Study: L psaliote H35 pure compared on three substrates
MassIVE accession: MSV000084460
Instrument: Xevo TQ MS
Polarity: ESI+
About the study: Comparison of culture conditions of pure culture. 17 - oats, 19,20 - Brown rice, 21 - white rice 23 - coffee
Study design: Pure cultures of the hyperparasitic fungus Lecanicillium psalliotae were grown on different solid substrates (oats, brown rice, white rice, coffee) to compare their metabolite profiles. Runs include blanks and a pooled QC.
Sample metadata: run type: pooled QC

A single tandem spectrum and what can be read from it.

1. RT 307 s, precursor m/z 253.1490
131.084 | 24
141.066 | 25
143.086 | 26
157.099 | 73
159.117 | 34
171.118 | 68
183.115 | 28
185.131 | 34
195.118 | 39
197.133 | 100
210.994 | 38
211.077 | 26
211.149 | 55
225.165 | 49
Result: Formula: undetermined. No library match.
